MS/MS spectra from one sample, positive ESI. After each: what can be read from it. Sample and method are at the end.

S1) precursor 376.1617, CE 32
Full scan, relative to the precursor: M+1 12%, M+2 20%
195.088	999	C8H11N4O2+
167.093	428	C7H11N4O+
178.061	413	C8H8N3O2+
110.071	321	C5H8N3+
122.071	294	C6H8N3+
376.161	223	C17H22N5O5+ precursor
341.125	146	C17H17N4O4+ (loss of H2O + NH3)
150.066	145	C7H8N3O+
155.974	94
319.139	60
213.098	56	C8H13N4O3+
134.072	43	C7H8N3+
270.005	41
166.062	40	C7H8N3O2+
ID: Tentatively NCC(=O)NC(Cc1cnc[nH]1)C(=O)NC(Cc1ccc(O)cc1)C(=O)O or a related isomer (C17H21N5O5, [M+H]+). Class: Polypeptides. Confidence 0.52. RT = 84 s.
Candidates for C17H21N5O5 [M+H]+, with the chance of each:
  NCC(=O)NC(Cc1cnc[nH]1)C(=O)NC(Cc1ccc(O)cc1)C(=O)O, p=21%
  other, p=79%

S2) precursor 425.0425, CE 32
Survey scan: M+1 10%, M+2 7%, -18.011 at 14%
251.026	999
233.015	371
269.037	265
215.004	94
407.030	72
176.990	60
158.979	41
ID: Ranked ion formulas (unconfirmed): C11H13N4O14+, score 0.62; C21H14O8P+, score 0.38. If right, neutral C11H12N4O14, [M+H]+. If C11H13N4O14+: fragments: 269.037 C5H9N4O9+, 251.026 C5H7N4O8+, 233.015 C5H5N4O7+. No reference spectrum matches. RT = 87 s

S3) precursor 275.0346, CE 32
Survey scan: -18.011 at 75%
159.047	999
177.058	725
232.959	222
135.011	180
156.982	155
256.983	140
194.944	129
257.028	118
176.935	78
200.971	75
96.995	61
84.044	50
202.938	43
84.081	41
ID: Likely iron adduct ion: FeC11H13N3O2+. Confidence 0.52. RT = 85 s

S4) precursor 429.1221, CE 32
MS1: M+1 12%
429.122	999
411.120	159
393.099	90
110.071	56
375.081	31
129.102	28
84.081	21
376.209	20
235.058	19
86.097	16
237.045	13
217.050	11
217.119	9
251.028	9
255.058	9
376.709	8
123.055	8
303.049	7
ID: Fragments with one fitting formula: 129.102 C6H13N2O+, 110.071 C5H8N3+, 84.081 C5H10N+. No formula scored well. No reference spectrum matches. RT = 82 s

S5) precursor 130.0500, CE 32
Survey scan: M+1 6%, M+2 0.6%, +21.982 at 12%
84.044	999	C4H6NO+ (loss of CH2O2)
130.050	221	C5H8NO3+ precursor
ID: Composition C5H8NO3+; not identified further. Class: Carboxylic acids and derivatives. Possibly formed in the source. Confidence 1.00. RT = 88 s

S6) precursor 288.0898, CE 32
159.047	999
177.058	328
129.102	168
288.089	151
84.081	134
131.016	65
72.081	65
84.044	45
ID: Losses from the precursor: C5H7NO3 to 159.047. Fragments with one fitting formula: 84.081 C5H10N+, 72.081 C4H10N+. Ranked ion formulas (unconfirmed): C12H18NO5S+, score 0.30. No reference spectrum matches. The spectrum may be mixed. RT = 85 s

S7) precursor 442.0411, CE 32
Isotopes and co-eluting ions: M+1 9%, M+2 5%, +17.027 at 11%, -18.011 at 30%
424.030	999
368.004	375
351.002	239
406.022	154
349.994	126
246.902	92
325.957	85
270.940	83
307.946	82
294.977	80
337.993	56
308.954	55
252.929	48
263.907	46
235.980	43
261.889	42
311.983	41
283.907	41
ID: Likely iron adduct ion: FeC10H25NO12Cl+. Confidence 0.73. RT = 82 s

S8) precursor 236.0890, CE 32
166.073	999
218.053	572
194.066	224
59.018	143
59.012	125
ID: Fragments with one fitting formula: 166.073 C6H8N5O+, 59.012 C2H3O2+. No formula scored well. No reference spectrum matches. The spectrum may be mixed. RT = 86 s

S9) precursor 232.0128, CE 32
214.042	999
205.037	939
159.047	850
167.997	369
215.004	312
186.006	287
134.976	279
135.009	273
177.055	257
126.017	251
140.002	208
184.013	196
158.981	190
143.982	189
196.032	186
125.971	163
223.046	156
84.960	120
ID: Likely calcium adduct ion: CaC6H10NO6+. A better scan would help confirm this. Confidence 0.93. The spectrum may be mixed. RT = 85 s

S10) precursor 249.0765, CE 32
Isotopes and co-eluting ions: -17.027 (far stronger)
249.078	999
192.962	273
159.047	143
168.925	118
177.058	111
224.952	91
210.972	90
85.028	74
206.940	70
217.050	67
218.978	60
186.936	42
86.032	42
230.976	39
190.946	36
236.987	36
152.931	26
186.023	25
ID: Losses from the precursor: CH4O to 217.050. Fragments with one fitting formula: 85.028 C4H5O2+. No formula scored well. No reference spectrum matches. RT = 83 s

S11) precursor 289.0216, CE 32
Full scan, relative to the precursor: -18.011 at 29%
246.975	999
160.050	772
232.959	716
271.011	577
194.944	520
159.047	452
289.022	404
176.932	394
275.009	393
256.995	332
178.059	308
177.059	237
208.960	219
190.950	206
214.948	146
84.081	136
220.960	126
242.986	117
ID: Likely iron adduct ion: FeC7H16NO6Na+. Confidence 0.58. RT = 85 s

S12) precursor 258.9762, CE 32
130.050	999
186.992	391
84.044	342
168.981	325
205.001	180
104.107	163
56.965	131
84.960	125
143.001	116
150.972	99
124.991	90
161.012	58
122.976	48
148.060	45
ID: No formula scored well. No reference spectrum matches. The spectrum may be mixed. RT = 87 s

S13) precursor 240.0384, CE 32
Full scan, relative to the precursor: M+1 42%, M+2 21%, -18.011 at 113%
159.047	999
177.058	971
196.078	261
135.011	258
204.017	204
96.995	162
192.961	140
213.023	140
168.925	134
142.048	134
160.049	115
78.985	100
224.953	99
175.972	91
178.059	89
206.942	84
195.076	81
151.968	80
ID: Losses from the precursor: 2 H2O to 204.017. No formula scored well. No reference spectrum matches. RT = 84 s

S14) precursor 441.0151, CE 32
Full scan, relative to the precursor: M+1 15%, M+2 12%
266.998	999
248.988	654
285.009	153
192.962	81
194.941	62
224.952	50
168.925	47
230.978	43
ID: Reads as inorganic or metal-containing ion. Confidence 0.80. RT = 87 s

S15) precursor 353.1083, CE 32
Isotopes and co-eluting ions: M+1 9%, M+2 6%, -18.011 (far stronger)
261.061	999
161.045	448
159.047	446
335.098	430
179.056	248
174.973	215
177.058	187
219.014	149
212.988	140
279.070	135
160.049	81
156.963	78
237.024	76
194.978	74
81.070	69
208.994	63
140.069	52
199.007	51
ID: Losses from the precursor: H2O to 335.098. Fragments with one fitting formula: 161.045 C6H9O5+, 81.070 C6H9+. No formula scored well. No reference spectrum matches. RT = 83 s

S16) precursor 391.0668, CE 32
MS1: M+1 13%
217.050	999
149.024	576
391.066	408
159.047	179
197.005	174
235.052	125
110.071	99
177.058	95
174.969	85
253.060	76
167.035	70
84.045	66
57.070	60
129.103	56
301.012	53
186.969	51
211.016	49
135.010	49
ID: Ranked ion formulas (unconfirmed): C11H15N6O8S+, score 0.51. If right, neutral C11H14N6O8S, [M+H]+. If C11H15N6O8S+: main product ions: 177.058 C7H13O3S+, 174.969 C5H3O5S+, 159.047 C7H11O2S+, 135.010 C4H7O3S+, 110.071 C5H8N3+, 84.045 C4H6NO+, 57.070 C4H9+. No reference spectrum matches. RT = 87 s

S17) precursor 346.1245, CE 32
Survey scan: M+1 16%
214.082	999	C8H12N3O4+
56.050	309	C3H6N+
197.056	232	C8H9N2O4+
346.125	196	C13H20N3O8+ precursor
168.077	146	C7H10N3O2+
ID: Tentatively 3-(3-amino-3-carboxypropyl)uridine, NC(CCn1c(=O)ccn(C2OC(CO)C(O)C2O)c1=O)C(=O)O (C13H19N3O8, [M+H]+). Confidence 0.66. RT = 83 s.
Candidates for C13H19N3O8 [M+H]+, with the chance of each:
  3-(3-amino-3-carboxypropyl)uridine, NC(CCn1c(=O)ccn(C2OC(CO)C(O)C2O)c1=O)C(=O)O, p=66%
  other, p=34%

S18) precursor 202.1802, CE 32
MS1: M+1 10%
202.180	999	C11H24NO2+ precursor
102.091	296	C5H12NO+
62.060	81	C2H8NO+
155.975	27
156.958	21
112.968	18
85.065	17	C5H9O+
123.117	15	C9H15+ (loss of C2H9NO2)
146.118	15	C7H16NO2+ (loss of C4H8)
ID: Likely 4-Hydroxy-1-(2-hydroxyethyl)-2,2,6,6-tetramethylpiperidine, CC1(C)CC(O)CC(C)(C)N1CCO (C11H23NO2, [M+H]+). Class: Piperidines. Confidence 0.76. RT = 86 s.
Candidates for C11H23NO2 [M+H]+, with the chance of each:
  4-Hydroxy-1-(2-hydroxyethyl)-2,2,6,6-tetramethylpiperidine, CC1(C)CC(O)CC(C)(C)N1CCO, p=76%
  1-(2-hydroxyethyl)-2,2,5,6-tetramethylpiperidin-4-ol, CC1C(O)CC(C)(C)N(CCO)C1C, p=4%
  1-(2-hydroxyethyl)-2,2,5,5-tetramethylpiperidin-4-ol, CC1(C)CN(CCO)C(C)(C)CC1O, p=4%
  other, p=16%

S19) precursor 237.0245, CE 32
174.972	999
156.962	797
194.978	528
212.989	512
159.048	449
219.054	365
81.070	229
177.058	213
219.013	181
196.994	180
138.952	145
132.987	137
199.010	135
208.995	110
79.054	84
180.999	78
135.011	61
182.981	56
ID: Likely iron adduct ion: FeC7H17O3S+. Confidence 0.84. The spectrum may be mixed. RT = 82 s

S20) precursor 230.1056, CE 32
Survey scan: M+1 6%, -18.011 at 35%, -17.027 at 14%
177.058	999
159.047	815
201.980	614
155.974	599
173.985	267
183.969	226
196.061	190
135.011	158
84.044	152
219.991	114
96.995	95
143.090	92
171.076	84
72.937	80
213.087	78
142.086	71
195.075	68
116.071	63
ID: Fragments with one fitting formula: 84.044 C4H6NO+. No formula scored well. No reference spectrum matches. RT = 83 s

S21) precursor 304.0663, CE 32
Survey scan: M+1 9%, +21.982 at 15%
130.050	999	C5H8NO3+
84.044	250	C4H6NO+
ID: Ion formula probably C11H14NO9+. Confidence 0.83. RT = 87 s

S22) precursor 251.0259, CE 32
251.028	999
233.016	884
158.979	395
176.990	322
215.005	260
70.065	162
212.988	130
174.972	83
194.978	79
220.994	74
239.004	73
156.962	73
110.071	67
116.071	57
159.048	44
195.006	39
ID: Losses from the precursor: H2O to 233.016. No formula scored well. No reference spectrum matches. The spectrum may be mixed. RT = 83 s

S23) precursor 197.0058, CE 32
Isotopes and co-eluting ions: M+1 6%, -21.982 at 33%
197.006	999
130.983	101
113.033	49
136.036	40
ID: Composition C6H6NaO6+; not identified further. Another ion of the same compound would help confirm this. RT = 86 s

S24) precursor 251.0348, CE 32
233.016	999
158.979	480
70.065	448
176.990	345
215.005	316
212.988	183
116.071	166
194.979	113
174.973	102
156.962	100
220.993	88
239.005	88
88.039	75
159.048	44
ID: Fragments with one fitting formula: 116.071 C5H10NO2+, 88.039 C3H6NO2+, 70.065 C4H8N+. No formula scored well. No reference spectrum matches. The spectrum may be mixed. RT = 82 s

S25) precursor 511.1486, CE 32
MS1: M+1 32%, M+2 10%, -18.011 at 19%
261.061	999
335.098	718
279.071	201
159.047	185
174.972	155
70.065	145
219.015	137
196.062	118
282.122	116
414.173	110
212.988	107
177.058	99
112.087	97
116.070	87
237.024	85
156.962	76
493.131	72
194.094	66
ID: Fragments with one fitting formula: 116.070 C5H10NO2+, 112.087 C5H10N3+, 70.065 C4H8N+. No formula scored well. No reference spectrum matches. RT = 84 s

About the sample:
Mass spectrometer: Thermo Q Exactive HF-X Orbitrap
Run type: pooled QC
This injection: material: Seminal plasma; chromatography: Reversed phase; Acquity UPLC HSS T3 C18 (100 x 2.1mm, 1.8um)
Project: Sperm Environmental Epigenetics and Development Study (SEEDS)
